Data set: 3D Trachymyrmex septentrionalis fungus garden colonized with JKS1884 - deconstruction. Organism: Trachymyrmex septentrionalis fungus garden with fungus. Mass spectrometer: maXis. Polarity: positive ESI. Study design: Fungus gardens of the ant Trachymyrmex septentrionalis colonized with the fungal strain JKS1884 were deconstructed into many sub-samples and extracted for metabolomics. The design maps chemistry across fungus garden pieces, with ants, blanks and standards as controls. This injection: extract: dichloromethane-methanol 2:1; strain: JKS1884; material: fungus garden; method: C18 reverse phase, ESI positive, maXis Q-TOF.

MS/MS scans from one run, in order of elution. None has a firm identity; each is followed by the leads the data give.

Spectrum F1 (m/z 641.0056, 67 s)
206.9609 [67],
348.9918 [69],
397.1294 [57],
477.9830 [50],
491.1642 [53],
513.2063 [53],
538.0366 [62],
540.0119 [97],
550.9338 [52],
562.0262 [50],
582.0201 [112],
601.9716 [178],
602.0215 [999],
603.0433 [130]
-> Ranked ion formulas (unconfirmed): C22H20NaO17P2+ (score 0.19, explains 60%).

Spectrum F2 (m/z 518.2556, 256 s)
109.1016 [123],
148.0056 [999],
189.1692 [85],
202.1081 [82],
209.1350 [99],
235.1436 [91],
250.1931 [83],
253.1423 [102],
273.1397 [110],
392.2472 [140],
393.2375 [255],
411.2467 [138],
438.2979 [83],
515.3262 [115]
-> Ion formula C26H41NNaO6S+; adduct and structure open. A better scan would help confirm this. Estimated probability 0.93.
Peak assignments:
109.1016 = C8H13+
148.0056 = C4H6NO3S+
202.1081 = C9H16NO4+
253.1423 = C12H22NaO4+
392.2472 = C19H38NO5S+
438.2979 = C26H41NNaO3+

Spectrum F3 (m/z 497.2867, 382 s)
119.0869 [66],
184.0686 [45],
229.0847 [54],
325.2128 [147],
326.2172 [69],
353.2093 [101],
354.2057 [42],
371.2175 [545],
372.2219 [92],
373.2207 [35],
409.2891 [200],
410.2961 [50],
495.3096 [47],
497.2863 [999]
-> Ion formula probably C28H42NaO6+. A better scan would help confirm this.

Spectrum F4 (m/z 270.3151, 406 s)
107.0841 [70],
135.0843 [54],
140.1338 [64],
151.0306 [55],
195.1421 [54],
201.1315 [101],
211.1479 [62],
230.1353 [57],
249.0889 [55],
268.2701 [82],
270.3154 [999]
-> Ion formula probably C18H40N+.

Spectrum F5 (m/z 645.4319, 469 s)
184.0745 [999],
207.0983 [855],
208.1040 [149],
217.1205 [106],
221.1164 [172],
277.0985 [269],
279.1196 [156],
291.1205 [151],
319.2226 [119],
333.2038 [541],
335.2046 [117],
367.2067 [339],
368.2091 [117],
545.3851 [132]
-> No annotation.
